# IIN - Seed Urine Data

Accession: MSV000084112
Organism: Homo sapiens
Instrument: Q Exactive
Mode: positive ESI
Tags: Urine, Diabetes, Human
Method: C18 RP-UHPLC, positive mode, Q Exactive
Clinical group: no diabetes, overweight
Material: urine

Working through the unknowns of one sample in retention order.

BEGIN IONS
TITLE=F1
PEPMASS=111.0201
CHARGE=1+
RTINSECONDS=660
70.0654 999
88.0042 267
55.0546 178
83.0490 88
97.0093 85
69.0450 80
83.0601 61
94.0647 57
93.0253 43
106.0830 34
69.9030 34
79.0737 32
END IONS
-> No confident formula. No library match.

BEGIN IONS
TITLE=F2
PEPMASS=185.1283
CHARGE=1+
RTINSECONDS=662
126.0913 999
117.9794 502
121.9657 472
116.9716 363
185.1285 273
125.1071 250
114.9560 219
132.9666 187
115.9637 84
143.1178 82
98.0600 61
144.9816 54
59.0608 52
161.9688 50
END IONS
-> Tentatively N-[3-(2-oxopyrrolidin-1-yl)propyl]acetamide, CC(=O)NCCCN1CCCC1=O (C9H16N2O2, [M+H]+). Much of the strong signal is not assigned to this ion.

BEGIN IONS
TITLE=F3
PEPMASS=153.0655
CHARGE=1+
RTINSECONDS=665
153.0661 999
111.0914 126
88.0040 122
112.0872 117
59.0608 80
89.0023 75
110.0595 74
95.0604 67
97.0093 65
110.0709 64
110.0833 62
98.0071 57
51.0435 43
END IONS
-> Composition C7H9N2O2+; not identified further. This scan alone may not settle the call.

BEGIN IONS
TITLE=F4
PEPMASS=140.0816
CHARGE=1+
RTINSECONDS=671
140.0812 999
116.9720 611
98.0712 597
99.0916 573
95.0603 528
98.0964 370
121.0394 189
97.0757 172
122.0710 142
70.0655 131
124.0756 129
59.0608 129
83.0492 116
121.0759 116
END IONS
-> Ion C6H10N3O+, likely [M+H]+ of C6H9N3O; structure open.
Peak assignments: 140.0812 C6H10N3O+ (precursor) | 122.0710 C6H8N3+ loss of H2O | 98.0712 C4H8N3+ loss of C2H2O | 97.0757 C5H9N2+ loss of HNCO | 95.0603 C5H7N2+ loss of CH3NO | 83.0492 C5H7O+ loss of CH3N3 | 70.0655 C4H8N+ loss of C2H2N2O | 59.0608 C2H7N2+ loss of C4H3NO

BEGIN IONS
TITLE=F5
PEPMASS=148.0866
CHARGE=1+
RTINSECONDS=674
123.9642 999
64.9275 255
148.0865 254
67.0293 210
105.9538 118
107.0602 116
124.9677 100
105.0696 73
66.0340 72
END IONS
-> Tentative composition C8H10N3+. Much of the strong signal is not assigned to this ion.

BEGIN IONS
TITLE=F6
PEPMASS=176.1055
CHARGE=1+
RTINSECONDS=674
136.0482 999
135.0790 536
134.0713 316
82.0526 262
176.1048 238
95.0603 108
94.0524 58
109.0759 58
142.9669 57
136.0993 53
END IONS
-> By mass alone: 109.0759 C6H9N2+. No confident formula. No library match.

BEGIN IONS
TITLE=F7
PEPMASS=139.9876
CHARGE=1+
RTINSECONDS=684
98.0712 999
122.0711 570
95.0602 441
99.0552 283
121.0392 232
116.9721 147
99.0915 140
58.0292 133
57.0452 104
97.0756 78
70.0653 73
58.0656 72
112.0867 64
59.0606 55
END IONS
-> No confident formula. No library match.

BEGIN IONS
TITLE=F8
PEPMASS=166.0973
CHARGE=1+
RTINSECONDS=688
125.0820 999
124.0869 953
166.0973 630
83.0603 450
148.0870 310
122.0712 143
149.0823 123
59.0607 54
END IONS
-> Ion C8H12N3O+, likely [M+H]+ of C8H11N3O; structure open.
Peak assignments: 166.0973 C8H12N3O+ (precursor) | 148.0870 C8H10N3+ loss of H2O | 124.0869 C6H10N3+ loss of C2H2O | 122.0712 C6H8N3+ loss of C2H4O | 83.0603 C4H7N2+ loss of C4H5NO | 59.0607 C2H7N2+
Ranked candidates for C8H11N3O [M+H]+: N-(2,5-dimethylpyrimidin-4-yl)acetamide, CC(=O)Nc1nc(C)ncc1C (in silico), p=9% | CC(=O)Nc1cnc(C)nc1C (in silico), p=4% | CC(=O)Nc1nc(C)cnc1C (in silico), p=4% | not listed, p=83%

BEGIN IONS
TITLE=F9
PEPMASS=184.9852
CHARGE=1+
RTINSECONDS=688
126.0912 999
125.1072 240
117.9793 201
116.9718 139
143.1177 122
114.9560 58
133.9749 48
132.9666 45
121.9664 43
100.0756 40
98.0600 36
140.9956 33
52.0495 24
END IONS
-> Reads as inorganic or metal-containing ion.

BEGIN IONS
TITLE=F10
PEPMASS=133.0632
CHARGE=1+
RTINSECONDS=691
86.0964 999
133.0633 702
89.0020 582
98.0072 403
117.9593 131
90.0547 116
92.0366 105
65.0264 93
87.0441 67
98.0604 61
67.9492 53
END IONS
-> No confident formula. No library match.

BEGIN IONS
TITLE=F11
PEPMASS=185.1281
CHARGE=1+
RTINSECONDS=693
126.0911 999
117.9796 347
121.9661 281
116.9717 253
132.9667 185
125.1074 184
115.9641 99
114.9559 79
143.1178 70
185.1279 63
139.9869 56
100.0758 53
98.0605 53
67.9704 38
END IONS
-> Tentatively N-[3-(2-oxopyrrolidin-1-yl)propyl]acetamide, CC(=O)NCCCN1CCCC1=O (C9H16N2O2, [M+H]+). Likely class: Pyrrolidines.
Peak assignments: 185.1279 C9H17N2O2+ (precursor) | 143.1178 C7H15N2O+ loss of C2H2O | 126.0911 C7H12NO+ loss of C2H5NO | 125.1074 C7H13N2+ loss of C2H4O2 | 100.0758 C5H10NO+ loss of C4H7NO | 98.0605 C5H8NO+ loss of C4H9NO
Ranked candidates for C9H16N2O2 [M+H]+: N-[3-(2-oxopyrrolidin-1-yl)propyl]acetamide, CC(=O)NCCCN1CCCC1=O, p=69% | not listed, p=31%

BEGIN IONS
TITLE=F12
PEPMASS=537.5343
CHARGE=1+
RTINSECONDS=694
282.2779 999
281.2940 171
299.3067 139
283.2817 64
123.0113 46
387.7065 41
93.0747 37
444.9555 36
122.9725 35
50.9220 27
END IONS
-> Tentatively N-[2-(hexadecanoylamino)ethyl]hexadecanamide, CCCCCCCCCCCCCCCC(=O)NCCNC(=O)CCCCCCCCCCCCCCC or a related isomer (C34H68N2O2, [M+H]+). Likely class: Fatty Acyls.
Peak assignments: 299.3067 C18H39N2O+ | 282.2779 C18H36NO+ | 281.2940 C18H37N2+
Ranked candidates for C34H68N2O2 [M+H]+: N-[2-(hexadecanoylamino)ethyl]hexadecanamide, CCCCCCCCCCCCCCCC(=O)NCCNC(=O)CCCCCCCCCCCCCCC, p=67% | not listed, p=33%

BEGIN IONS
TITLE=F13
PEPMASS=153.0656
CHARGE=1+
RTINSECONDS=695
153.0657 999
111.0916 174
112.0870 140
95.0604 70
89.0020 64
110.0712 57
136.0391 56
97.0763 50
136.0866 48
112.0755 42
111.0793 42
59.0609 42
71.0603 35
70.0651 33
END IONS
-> Tentative composition C7H9N2O2+. This scan alone may not settle the call.

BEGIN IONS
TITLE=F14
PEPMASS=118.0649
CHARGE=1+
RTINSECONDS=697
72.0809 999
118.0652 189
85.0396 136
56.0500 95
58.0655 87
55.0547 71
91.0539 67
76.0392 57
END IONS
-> Composition C8H8N+; not identified further. Much of the strong signal is not assigned to this ion.

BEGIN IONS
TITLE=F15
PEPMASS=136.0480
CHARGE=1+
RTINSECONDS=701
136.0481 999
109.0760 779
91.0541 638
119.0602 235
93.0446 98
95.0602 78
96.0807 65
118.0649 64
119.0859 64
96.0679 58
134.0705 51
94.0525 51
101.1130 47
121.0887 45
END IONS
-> No confident formula. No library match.

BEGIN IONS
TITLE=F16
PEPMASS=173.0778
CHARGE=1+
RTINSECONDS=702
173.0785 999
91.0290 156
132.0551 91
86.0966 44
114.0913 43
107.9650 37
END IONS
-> By mass alone: 91.0290 C5H3N2+. No confident formula. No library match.

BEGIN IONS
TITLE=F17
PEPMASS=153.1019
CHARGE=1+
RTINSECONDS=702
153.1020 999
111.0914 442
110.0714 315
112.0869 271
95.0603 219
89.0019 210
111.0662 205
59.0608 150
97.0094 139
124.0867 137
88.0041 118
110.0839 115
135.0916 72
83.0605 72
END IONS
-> Tentative composition C8H13N2O+. This scan alone may not settle the call.

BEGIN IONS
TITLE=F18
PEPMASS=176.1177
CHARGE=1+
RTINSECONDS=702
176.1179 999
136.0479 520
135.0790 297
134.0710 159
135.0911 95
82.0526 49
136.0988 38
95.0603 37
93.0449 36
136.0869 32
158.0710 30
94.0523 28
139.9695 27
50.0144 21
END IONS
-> Tentative composition C10H14N3+.
Peak assignments: 176.1179 C10H14N3+ (precursor) | 136.0869 C7H10N3+ loss of C3H4 | 135.0911 C8H11N2+ loss of C2H3N | 135.0790 C7H9N3+• | 134.0710 C7H8N3+ loss of C3H6 | 95.0603 C5H7N2+ loss of C5H7N | 93.0449 C5H5N2+ loss of C5H9N

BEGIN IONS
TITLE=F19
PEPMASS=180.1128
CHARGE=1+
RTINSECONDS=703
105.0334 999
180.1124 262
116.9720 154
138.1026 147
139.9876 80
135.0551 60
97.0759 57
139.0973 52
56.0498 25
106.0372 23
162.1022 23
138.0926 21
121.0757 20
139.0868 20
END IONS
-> Ion C9H14N3O+, likely [M+H]+ of C9H13N3O; structure open.
Peak assignments: 180.1124 C9H14N3O+ (precursor) | 138.1026 C7H12N3+ loss of C2H2O | 135.0551 C7H7N2O+ loss of C2H7N | 105.0334 C7H5O+ loss of C2H9N3 | 97.0759 C5H9N2+ loss of C4H5NO

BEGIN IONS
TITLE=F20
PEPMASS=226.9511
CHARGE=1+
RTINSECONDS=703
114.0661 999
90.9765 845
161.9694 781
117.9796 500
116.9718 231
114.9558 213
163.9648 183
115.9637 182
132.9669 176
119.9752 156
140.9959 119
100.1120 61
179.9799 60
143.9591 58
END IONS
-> Reads as inorganic or metal-containing ion.

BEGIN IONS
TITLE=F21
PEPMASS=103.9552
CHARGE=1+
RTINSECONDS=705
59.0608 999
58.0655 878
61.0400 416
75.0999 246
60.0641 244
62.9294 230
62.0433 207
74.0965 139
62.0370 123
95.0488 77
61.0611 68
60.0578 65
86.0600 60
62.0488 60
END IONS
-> No confident formula. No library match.

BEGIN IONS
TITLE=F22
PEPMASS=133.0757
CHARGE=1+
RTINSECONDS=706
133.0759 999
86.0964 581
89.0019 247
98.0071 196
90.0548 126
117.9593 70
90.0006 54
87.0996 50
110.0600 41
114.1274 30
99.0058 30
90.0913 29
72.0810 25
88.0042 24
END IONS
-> Tentative composition C8H9N2+. Another ion of the same compound would help confirm this.

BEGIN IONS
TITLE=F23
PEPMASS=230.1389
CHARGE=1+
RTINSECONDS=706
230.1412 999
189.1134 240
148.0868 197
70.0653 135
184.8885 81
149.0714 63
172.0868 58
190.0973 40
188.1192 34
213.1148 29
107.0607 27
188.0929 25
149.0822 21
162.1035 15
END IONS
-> Tentative composition C12H16N5+.
Peak assignments: 230.1412 C12H16N5+ (precursor) | 189.1134 C10H13N4+ loss of C2H3N | 188.0929 C9H10N5+ loss of C3H6 | 172.0868 C10H10N3+ loss of C2H6N2 | 149.0822 C7H9N4+ loss of C5H7N | 148.0868 C8H10N3+ loss of C4H6N2 | 107.0607 C6H7N2+ | 70.0653 C4H8N+

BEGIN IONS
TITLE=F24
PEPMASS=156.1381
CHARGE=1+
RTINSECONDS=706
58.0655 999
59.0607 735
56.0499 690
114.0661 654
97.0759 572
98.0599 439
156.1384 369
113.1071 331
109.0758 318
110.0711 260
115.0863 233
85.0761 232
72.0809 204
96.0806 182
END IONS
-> Ion C9H18NO+, likely [M+H]+ of C9H17NO; structure open.

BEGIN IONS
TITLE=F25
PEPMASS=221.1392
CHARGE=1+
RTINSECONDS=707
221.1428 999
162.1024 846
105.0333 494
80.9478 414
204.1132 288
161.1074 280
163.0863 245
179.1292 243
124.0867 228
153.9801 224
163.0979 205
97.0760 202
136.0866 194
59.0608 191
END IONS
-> Precursor loses NH3 to 204.1132, C2H2O to 179.1292. By mass alone: 162.1024 C9H12N3+, 161.1074 C10H13N2+, 136.0866 C7H10N3+, 124.0867 C6H10N3+, 97.0760 C5H9N2+, 59.0608 C2H7N2+. No confident formula. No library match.

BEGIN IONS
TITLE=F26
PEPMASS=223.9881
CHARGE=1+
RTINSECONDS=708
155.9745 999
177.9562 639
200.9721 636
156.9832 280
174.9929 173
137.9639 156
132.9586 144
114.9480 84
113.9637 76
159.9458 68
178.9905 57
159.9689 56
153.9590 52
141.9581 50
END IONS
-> Reads as inorganic or metal-containing ion.

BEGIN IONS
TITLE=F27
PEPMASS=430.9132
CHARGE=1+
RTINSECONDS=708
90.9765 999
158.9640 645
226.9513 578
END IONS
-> Reads as salt cluster ion (C6H6O12Na7+).

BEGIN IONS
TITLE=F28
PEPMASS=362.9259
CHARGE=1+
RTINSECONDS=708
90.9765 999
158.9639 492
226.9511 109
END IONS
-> Reads as salt cluster ion (C5H5O10Na6+).

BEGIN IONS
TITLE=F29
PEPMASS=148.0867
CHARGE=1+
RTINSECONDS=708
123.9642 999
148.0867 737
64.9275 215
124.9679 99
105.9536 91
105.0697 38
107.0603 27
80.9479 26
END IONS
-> Tentative composition C8H10N3+. May be an in-source fragment. Much of the strong signal is not assigned to this ion.
